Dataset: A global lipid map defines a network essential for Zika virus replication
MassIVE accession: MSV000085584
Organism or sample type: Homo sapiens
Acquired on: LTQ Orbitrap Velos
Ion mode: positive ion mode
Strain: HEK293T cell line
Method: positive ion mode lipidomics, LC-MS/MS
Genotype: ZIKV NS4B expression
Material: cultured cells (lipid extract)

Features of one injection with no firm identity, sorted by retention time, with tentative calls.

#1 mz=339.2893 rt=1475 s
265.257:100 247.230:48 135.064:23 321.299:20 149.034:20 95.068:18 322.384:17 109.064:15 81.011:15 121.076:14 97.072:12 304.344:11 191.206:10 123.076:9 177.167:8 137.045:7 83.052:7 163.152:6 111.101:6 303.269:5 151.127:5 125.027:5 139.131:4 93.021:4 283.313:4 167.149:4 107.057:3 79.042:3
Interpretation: Composition C21H39O3+; not identified further. A better scan would help confirm this. Some main peaks are unassigned, so the spectrum may be mixed.

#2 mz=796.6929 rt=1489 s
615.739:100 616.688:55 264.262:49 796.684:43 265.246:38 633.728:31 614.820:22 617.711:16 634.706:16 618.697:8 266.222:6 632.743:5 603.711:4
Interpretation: Composition C48H92NO7+; not identified further. The selected precursor is its M+2 isotope peak.

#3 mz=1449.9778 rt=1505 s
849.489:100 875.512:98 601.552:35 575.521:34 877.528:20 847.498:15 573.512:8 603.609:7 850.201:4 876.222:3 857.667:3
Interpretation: Ion formula probably C79H144NaO17P2+. Another ion of the same compound would help confirm this. Some main peaks are unassigned, so the spectrum may be mixed.

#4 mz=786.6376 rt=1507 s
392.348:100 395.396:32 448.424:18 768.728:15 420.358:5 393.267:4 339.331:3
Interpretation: Ion formula probably C45H89NO7P+. A better scan would help confirm this.

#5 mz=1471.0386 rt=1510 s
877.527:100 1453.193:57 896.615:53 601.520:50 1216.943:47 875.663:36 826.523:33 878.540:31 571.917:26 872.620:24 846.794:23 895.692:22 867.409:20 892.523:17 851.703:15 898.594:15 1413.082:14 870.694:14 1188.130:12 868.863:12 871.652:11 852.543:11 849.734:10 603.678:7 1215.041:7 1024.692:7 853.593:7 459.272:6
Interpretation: Ion formula probably C81H150NO17P2+. Some main peaks are unassigned, so the spectrum may be mixed.

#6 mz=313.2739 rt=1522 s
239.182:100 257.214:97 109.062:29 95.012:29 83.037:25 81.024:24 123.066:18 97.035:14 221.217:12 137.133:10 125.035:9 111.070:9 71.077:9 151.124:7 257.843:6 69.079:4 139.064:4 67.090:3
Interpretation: Composition C19H37O3+; not identified further. A better scan would help confirm this. Some main peaks are unassigned, so the spectrum may be mixed.

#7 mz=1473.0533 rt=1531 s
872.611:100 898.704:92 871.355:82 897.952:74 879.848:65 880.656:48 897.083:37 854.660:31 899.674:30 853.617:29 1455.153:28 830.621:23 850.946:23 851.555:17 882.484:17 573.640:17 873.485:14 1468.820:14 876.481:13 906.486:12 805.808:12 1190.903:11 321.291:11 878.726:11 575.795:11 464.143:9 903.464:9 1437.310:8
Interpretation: Ion formula probably C81H152NO17P2+. Some main peaks are unassigned, so the spectrum may be mixed.

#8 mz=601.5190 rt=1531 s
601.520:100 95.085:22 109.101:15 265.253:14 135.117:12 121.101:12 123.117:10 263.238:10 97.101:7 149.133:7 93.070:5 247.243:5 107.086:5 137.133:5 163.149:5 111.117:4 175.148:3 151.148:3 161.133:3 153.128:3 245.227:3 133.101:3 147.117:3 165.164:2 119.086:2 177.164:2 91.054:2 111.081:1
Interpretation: Ion C39H69O4+, likely [M+H-H2O]+ of C39H70O5; structure open. Confidence 0.84.
Assigned peaks: 91.054: C7H7+; 93.070: C7H9+; 95.085: C7H11+; 97.101: C7H13+; 107.086: C8H11+; 109.101: C8H13+; 111.081: C7H11O+; 111.117: C8H15+; 119.086: C9H11+; 121.101: C9H13+; 123.117: C9H15+; 133.101: C10H13+; 135.117: C10H15+; 137.133: C10H17+; 147.117: C11H15+; 149.133: C11H17+; 151.148: C11H19+; 153.128: C10H17O+; 161.133: C12H17+; 163.149: C12H19+; 165.164: C12H21+; 175.148: C13H19+; 177.164: C13H21+; 245.227: C18H29+; 247.243: C18H31+; 263.238: C18H31O+; 265.253: C18H33O+; 601.520: precursor

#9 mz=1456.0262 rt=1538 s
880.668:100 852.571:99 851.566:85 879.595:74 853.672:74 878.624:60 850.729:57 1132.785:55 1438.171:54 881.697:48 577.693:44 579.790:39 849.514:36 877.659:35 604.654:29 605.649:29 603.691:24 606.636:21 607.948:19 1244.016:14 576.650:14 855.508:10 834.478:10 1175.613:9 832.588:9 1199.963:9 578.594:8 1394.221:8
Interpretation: Ion formula probably C81H149O17P2+. Another ion of the same compound would help confirm this. Some main peaks are unassigned, so the spectrum may be mixed.

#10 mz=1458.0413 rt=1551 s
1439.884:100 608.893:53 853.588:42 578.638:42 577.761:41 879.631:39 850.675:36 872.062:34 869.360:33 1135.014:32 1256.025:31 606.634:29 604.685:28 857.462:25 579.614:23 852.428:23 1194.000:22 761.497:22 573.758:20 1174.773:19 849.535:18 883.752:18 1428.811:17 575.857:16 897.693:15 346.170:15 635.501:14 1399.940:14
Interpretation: Ion formula probably C81H151O17P2+. Another ion of the same compound would help confirm this. Some main peaks are unassigned, so the spectrum may be mixed.

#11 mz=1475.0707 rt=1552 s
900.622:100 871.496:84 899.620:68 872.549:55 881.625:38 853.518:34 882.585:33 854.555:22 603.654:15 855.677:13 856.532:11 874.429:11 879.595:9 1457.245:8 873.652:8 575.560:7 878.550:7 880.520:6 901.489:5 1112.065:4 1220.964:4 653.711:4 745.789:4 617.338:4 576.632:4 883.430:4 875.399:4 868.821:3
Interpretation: Ion formula probably C81H154NO17P2+. A better scan would help confirm this. Some main peaks are unassigned, so the spectrum may be mixed.

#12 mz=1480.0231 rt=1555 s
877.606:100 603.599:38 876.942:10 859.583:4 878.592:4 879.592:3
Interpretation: Ion formula probably C81H150NaO17P2+. A better scan would help confirm this. Some main peaks are unassigned, so the spectrum may be mixed.

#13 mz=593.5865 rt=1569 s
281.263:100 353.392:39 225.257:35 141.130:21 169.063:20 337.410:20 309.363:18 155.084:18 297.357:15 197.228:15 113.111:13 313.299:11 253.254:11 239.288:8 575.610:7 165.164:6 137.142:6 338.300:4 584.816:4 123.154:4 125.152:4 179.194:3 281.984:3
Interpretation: Ion formula probably C39H77O3+. Another ion of the same compound would help confirm this. Some main peaks are unassigned, so the spectrum may be mixed.

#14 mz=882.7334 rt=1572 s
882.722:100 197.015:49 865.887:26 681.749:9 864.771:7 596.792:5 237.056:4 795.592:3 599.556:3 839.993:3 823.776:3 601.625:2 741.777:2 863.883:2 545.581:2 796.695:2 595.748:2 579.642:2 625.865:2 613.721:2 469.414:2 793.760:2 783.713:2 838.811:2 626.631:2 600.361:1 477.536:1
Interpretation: Composition C59H96NO4+; not identified further. A better scan would help confirm this.

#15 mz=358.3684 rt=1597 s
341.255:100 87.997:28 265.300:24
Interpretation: Ion formula probably C22H48NO2+.

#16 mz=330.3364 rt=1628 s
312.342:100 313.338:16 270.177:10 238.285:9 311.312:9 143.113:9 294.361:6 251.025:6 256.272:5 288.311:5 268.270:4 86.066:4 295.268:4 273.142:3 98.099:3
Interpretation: Ion formula probably C20H44NO2+.

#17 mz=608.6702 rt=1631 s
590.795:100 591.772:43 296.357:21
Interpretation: Reads as inorganic or metal-containing ion. A better scan would help confirm this. Confidence 0.78.

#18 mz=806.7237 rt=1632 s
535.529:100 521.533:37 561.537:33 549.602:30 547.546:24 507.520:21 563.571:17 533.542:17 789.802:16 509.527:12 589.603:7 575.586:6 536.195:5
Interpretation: Composition C50H96NO6+; not identified further. A better scan would help confirm this.

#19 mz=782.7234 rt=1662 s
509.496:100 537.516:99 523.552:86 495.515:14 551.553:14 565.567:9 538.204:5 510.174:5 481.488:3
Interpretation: Ion formula probably C48H96NO6+.
